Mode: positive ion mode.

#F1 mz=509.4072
strong (>30%): 86.0957 [C5H12N+] 125.0004 [C2H6O4P+]
medium (5-30%): 56.0487 [C3H6N+] 58.9608 60.0816 [C3H10N+] 71.0722 71.0851 [C5H11+] 73.0281 [C3H5O2+] 79.0534 [C6H7+] 81.0687 93.0562 104.1061 [C5H14NO+] 106.0656 [C7H8N+] 166.0641 184.0719 185.0735 213.1128 215.1057
Interpretation: Ion formula probably C26H58N2O5P+. Another ion of the same compound would help confirm this. It comes off at 2.0 min.

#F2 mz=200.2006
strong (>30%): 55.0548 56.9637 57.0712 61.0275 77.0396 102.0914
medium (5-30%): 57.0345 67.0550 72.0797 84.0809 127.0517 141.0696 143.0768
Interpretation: Likely formula C12H25NO ([M+H]+, ion C12H26NO+). It comes off at 2.0 min.

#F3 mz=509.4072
strong (>30%): 86.0967 [C5H12N+] 98.9842 [H4O4P+] 124.9979 184.0734
medium (5-30%): 60.0804 [C3H10N+] 71.0723 71.0844 84.0815 [C5H10N+] 91.0544 [C7H7+] 104.1052 106.0648 [C7H8N+] 118.0633 126.0022 131.0403 192.0902 216.9800 285.1114 365.2778
Interpretation: Ion formula probably C26H58N2O5P+. Another ion of the same compound would help confirm this. It comes off at 2.0 min.

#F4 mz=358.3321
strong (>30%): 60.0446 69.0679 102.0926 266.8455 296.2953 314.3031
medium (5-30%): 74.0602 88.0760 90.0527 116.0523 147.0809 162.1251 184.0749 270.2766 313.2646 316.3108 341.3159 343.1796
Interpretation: Ion formula probably C21H44NO3+. It comes off at 2.0 min.

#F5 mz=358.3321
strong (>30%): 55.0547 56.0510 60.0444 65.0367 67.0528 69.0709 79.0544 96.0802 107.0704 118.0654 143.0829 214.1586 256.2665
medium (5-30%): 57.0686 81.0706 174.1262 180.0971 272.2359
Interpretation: The ion is C21H44NO3+. It comes off at 2.0 min.

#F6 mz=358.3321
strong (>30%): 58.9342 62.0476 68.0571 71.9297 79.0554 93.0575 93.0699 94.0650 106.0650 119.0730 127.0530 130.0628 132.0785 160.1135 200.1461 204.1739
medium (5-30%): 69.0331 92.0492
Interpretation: Ion formula probably C21H44NO3+. This scan alone may not settle the call. It comes off at 2.0 min.

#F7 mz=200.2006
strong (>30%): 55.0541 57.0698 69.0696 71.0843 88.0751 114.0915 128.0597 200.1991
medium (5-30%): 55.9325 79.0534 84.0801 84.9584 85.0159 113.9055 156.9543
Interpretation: Low-mass fragments fit 114.0915 C6H12NO+, 88.0751 C4H10NO+, 84.0801 C5H10N+, 69.0696 C5H9+, 57.0698 C4H9+, 55.0541 C4H7+. Often a marker: 84.0801 (lysine or pipecolate immonium); isomers are possible. It comes off at 2.0 min.

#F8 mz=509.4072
strong (>30%): 86.0965 [C5H12N+] 184.0735
medium (5-30%): 57.0690 [C4H9+] 60.0450 [C2H6NO+] 60.0791 70.0641 [C4H8N+] 71.0843 87.1000 89.0596 104.1057 124.9990 143.0839 425.2734
weak (<5%): 106.0643 180.9935 185.0784 272.2343 429.1693
Interpretation: Likely formula C26H57N2O5P ([M+H]+, ion C26H58N2O5P+). Another ion of the same compound would help confirm this. It comes off at 2.0 min.

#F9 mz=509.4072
strong (>30%): 60.0802 [C3H10N+] 86.0965 [C5H12N+] 125.0001 [C2H6O4P+] 184.0729
medium (5-30%): 56.0496 [C3H6N+] 80.9718 87.0988 98.9847 [H4O4P+] 123.0804 [C8H11O+] 126.0024 143.0585 [C2H12N2O3P+] 159.0992 166.0599 192.8027
weak (<5%): 80.0519 186.0771
Interpretation: Ion formula probably C26H58N2O5P+. Another ion of the same compound would help confirm this. It comes off at 2.0 min.

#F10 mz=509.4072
strong (>30%): 86.0965 [C5H12N+] 184.0727
medium (5-30%): 57.0703 [C4H9+] 59.0493 [C3H7O+] 74.0308 97.1013 [C7H13+] 124.9991 [C2H6O4P+] 137.0950 [C9H13O+] 167.1073 [C10H15O2+] 185.0757 210.1448 272.2429 293.2850 326.2839 349.0411
weak (<5%): 71.0486 127.0045 381.3962
Interpretation: Ion formula probably C26H58N2O5P+. Another ion of the same compound would help confirm this. It comes off at 2.0 min.

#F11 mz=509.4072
strong (>30%): 86.0967 [C5H12N+] 125.0001 [C2H6O4P+] 184.0732
medium (5-30%): 58.0416 60.0804 [C3H10N+] 71.0722 71.0853 [C5H11+] 81.0685 84.0828 91.0526 98.0961 [C6H12N+] 98.9828 109.0672 110.0341 115.1216 139.0669 164.0931 372.3296
Interpretation: Ion formula probably C26H58N2O5P+. Another ion of the same compound would help confirm this. It comes off at 2.0 min.

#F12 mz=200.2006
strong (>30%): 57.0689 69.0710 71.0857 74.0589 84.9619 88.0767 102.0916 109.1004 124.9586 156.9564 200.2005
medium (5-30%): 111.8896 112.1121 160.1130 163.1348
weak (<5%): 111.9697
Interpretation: Likely formula C12H25NO ([M+H]+, ion C12H26NO+). It comes off at 2.0 min.

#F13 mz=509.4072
strong (>30%): 184.0727
medium (5-30%): 73.0640 [C4H9O+] 102.0693 104.1085 139.0754 [C8H11O2+] 185.0778 301.2722 326.3384 327.1995 384.1875 474.6944 509.4061 [precursor]
weak (<5%): 171.0965 181.0819 253.2722 360.8863 387.2538 472.2640
Interpretation: Ion formula probably C26H58N2O5P+. Another ion of the same compound would help confirm this. It comes off at 2.0 min.

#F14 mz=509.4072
strong (>30%): 86.0963 [C5H12N+] 124.9990 184.0731
medium (5-30%): 55.0529 57.0712 85.1012 [C6H13+] 87.0446 [C4H7O2+] 104.1050 117.9874 143.0683 185.0778 213.1235 228.1746 [C16H22N+] 248.1636 [C15H22NO2+] 411.8344 459.0812
weak (<5%): 118.0702 430.1765
Interpretation: Ion formula probably C26H58N2O5P+. Another ion of the same compound would help confirm this. It comes off at 2.0 min.

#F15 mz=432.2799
strong (>30%): 56.0495 [C3H6N+] 57.0698 [C4H9+] 67.0534 [C5H7+] 72.0809 [C4H10N+] 88.0460 89.0595 [C4H9O2+] 107.0722 [C7H9N+•] 130.0630 136.0695 148.1109 150.0917 [C9H12NO+] 260.2346 278.1051 297.7418
medium (5-30%): 141.0697 [C11H9+] 184.0728 246.2208 273.2363
Interpretation: Ion formula probably C18H42NO10+. This scan alone may not settle the call. It comes off at 2.0 min.

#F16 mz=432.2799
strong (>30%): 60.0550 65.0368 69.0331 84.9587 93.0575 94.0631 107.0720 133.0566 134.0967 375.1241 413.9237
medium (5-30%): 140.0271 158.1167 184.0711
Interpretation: The ion is C18H42NO10+. This scan alone may not settle the call. Much of the strong signal is not assigned to this ion. It comes off at 2.0 min.

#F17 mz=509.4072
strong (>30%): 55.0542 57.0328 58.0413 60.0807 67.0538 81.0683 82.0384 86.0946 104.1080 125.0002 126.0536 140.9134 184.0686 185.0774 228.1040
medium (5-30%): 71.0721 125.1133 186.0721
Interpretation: Ion formula probably C26H58N2O5P+. This scan alone may not settle the call. It comes off at 2.1 min.

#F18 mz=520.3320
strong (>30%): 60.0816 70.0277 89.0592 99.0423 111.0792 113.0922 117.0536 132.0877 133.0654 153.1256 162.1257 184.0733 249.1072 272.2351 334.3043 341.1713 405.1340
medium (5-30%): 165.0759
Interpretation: Low-mass fragments fit 117.0536 C5H9O3+, 89.0592 C4H9O2+, 60.0816 C3H10N+. Often a marker: 89.0592 (polyethylene glycol unit); isomers are possible. It comes off at 2.1 min.

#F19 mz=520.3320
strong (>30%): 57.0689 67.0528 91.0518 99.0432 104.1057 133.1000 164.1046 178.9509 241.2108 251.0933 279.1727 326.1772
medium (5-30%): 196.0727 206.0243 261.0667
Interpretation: The ion is C22H50NO12+. This scan alone may not settle the call. It comes off at 2.1 min.

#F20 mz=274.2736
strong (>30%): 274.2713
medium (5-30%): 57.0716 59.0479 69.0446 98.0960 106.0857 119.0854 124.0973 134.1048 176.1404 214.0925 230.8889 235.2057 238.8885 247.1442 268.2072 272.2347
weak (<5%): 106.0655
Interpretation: Low-mass fragments fit 106.0857 C4H12NO2+, 69.0446 C3H5N2+. It comes off at 2.1 min.

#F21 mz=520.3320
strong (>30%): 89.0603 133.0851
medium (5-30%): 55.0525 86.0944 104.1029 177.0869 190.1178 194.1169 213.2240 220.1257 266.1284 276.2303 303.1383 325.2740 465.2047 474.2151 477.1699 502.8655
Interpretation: Likely undecaethylene glycol, OCCOCCOCCOCCOCCOCCOCCOCCOCCOCCOCCO (C22H46O12, [M+NH4]+). It comes off at 2.1 min.

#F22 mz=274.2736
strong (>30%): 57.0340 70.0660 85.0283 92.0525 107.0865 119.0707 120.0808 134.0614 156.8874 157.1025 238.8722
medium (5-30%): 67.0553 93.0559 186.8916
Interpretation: Ion formula probably C16H36NO2+. It comes off at 2.1 min.

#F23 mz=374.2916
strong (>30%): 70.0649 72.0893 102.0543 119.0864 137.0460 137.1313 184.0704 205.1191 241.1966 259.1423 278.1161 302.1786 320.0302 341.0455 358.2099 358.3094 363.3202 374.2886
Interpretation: Low-mass fragments fit 119.0864 C9H11+, 102.0543 C4H8NO2+, 70.0649 C4H8N+. Often a marker: 70.0649 (proline immonium); isomers are possible. It comes off at 2.1 min.

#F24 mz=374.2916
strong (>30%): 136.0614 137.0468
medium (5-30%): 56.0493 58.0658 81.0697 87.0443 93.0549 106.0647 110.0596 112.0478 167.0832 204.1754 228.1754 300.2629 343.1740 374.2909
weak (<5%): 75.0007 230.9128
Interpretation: Low-mass fragments fit 106.0647 C7H8N+, 93.0549 C3H9O3+, 87.0443 C4H7O2+, 81.0697 C6H9+, 58.0658 C3H8N+, 56.0493 C3H6N+. It comes off at 2.1 min.

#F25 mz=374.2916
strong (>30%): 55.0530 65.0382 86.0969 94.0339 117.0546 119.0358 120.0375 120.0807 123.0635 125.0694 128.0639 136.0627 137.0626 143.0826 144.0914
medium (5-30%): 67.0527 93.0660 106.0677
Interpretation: Low-mass fragments fit 120.0807 C8H10N+, 117.0546 C5H9O3+, 86.0969 C5H12N+, 65.0382 C5H5+. Often a marker: 120.0807 (phenylalanine immonium), 86.0969 (leucine or isoleucine immonium); isomers are possible. It comes off at 2.1 min.

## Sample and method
Sample origin: Tunicata
Mass spectrometer: 6545 Q-TOF LC/MS
Preparation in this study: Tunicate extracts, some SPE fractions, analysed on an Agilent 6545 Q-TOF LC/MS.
Run details: method: Agilent 6545 Q-TOF LC/MS; material: tunicate
Project: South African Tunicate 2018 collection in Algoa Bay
Keywords: tunicate, Didemnum, lissoclinum, Proteobacteria, Natural Product, South African
Accession: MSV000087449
